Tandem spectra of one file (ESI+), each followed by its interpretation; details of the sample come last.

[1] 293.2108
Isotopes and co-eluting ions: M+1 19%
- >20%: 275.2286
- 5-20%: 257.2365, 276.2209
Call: Tentative composition C18H29O3+. This scan alone may not settle the call. Much of the strong signal is not assigned to this ion. RT = 41.6 min CE 35.

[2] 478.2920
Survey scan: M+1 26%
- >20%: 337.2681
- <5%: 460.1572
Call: Tentative composition C23H45NO7P+. This scan alone may not settle the call. RT = 40.7 min CE 35.

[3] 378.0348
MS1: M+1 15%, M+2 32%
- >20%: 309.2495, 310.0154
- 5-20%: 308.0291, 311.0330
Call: Likely inorganic or metal-containing ion. This scan alone may not settle the call. RT = 42.3 min CE 35.

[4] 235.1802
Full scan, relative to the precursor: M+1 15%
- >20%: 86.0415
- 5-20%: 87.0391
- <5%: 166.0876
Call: Tentative composition C14H23N2O+. Much of the strong signal is not assigned to this ion. RT = 41.0 min CE 35.

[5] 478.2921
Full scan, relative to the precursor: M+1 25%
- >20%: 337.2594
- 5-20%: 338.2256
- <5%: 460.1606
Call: Tentative composition C23H45NO7P+. This scan alone may not settle the call. RT = 40.6 min CE 35.

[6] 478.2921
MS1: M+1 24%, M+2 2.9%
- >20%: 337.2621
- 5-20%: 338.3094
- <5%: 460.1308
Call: A weak lead: LPE 18:2, C23H44NO7P, [M+H]+. This scan alone may not settle the call. RT = 40.5 min CE 35.

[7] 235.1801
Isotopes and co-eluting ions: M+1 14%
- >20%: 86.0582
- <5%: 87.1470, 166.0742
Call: Tentative composition C14H23N2O+. Much of the strong signal is not assigned to this ion. RT = 40.9 min CE 35.

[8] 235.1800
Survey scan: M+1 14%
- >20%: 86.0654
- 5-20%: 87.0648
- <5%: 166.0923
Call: Tentative composition C14H23N2O+. Much of the strong signal is not assigned to this ion. RT = 41.1 min CE 35.

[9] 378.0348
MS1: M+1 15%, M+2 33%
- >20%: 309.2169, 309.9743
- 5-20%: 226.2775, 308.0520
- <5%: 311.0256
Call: Likely inorganic or metal-containing ion. This scan alone may not settle the call. RT = 41.6 min CE 35.

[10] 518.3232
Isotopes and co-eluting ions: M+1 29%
- >20%: 184.0528, 500.3332
- 5-20%: 501.3489
- <5%: 185.0970 [C13H13O+]
Call: A weak lead: LPC 18:3, C26H48NO7P, [M+H]+. This scan alone may not settle the call. RT = 40.7 min CE 35.

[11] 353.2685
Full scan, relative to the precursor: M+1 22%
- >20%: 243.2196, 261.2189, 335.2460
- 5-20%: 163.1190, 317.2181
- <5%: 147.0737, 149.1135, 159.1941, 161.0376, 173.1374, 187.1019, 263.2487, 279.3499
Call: Ion formula C21H37O4+; adduct and structure open. This scan alone may not settle the call. Much of the strong signal is not assigned to this ion. RT = 40.8 min CE 35.

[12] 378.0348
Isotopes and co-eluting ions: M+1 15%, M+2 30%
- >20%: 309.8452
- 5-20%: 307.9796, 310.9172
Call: Likely inorganic or metal-containing ion. This scan alone may not settle the call. RT = 40.8 min CE 35.

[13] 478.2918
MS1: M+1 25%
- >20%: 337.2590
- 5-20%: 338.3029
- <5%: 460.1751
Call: Tentative composition C23H45NO7P+. This scan alone may not settle the call. RT = 40.6 min CE 35.

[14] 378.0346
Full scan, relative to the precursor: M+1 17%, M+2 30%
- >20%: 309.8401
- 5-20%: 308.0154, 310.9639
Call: Likely inorganic or metal-containing ion. This scan alone may not settle the call. RT = 42.4 min CE 35.

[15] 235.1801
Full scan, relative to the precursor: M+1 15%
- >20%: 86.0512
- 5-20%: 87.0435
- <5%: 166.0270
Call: Tentative composition C14H23N2O+. Much of the strong signal is not assigned to this ion. RT = 41.4 min CE 35.

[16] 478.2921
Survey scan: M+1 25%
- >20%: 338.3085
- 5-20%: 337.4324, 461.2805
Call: Tentative composition C23H45NO7P+. This scan alone may not settle the call. RT = 40.6 min CE 35.

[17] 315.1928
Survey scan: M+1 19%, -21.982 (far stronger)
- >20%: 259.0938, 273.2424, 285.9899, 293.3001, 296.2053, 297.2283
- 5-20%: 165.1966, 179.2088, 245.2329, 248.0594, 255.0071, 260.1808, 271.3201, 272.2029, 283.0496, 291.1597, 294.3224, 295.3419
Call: Tentative composition C18H28NaO3+. This ion alone may not settle the call. Much of the strong signal is not assigned to this ion. RT = 41.6 min CE 35.

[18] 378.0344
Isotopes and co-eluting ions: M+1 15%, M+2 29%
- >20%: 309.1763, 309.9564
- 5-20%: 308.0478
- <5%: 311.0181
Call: Likely inorganic or metal-containing ion. This scan alone may not settle the call. RT = 40.7 min CE 35.

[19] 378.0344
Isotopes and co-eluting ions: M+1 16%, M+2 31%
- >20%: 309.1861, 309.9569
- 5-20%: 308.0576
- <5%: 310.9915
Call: Likely inorganic or metal-containing ion. This scan alone may not settle the call. RT = 41.0 min CE 35.

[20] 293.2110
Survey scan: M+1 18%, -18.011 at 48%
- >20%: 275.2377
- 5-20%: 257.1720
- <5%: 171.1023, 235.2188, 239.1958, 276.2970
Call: Ion formula C18H29O3+; adduct and structure open. This scan alone may not settle the call. Much of the strong signal is not assigned to this ion. RT = 42.3 min CE 35.

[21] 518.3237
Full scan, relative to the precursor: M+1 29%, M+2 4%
- >20%: 184.1079 [C6H19NO3P+], 500.2996
Call: A weak lead: LPC 18:3, C26H48NO7P, [M+H]+. This scan alone may not settle the call. RT = 40.6 min CE 35.

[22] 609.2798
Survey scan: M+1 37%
- >20%: 397.3350, 398.2867 [C29H36N+], 448.2890, 449.2277 [C23H33N2O7+], 578.3765
- 5-20%: 195.1008 [C11H15O3+], 196.1034, 236.2215, 365.2476 [C25H33O2+], 366.3130, 368.2521, 369.2191, 436.2883, 437.2886, 577.4949
- <5%: 237.1695, 435.3847, 592.3616
Call: [M+H]+ of C33H40N2O9; best candidate, uncertain: Reserpine, COC(=O)C1C2CC3c4[nH]c5cc(OC)ccc5c4CCN3CC2CC(OC(=O)c2cc(OC)c(OC)c(OC)c2)C1OC. This scan alone may not settle the call. RT = 41.1 min CE 35.
Structure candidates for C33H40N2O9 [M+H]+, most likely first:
- 0.52 Reserpine, COC(=O)C1C2CC3c4[nH]c5cc(OC)ccc5c4CCN3CC2CC(OC(=O)c2cc(OC)c(OC)c(OC)c2)C1OC
- 0.10 Methoserpidine, COC(=O)C1C2CC3c4[nH]c5ccc(OC)cc5c4CCN3CC2CC(OC(=O)c2cc(OC)c(OC)c(OC)c2)C1OC
- 0.38 something else

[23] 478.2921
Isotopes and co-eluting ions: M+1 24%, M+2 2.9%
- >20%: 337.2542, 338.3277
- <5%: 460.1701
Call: A weak lead: LPE 18:2, C23H44NO7P, [M+H]+. This scan alone may not settle the call. RT = 40.5 min CE 35.

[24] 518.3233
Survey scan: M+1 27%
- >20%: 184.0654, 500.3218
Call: Ion formula C26H49NO7P+; adduct and structure open. This scan alone may not settle the call. RT = 40.9 min CE 35.

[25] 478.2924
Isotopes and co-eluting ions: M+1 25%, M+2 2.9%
- >20%: 337.2483 [C17H38O4P+]
- 5-20%: 338.3958
- <5%: 460.1729
Call: Tentative composition C23H45NO7P+. This scan alone may not settle the call. RT = 40.6 min CE 35.

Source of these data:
Listed for the study as a whole: Jatropha curcas, blank sample
Mass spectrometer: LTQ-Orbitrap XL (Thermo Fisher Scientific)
This injection: dev stage: stage 2; isolate: KDRI2022_SE15_JC0002; organism: Jatropha curcas
Data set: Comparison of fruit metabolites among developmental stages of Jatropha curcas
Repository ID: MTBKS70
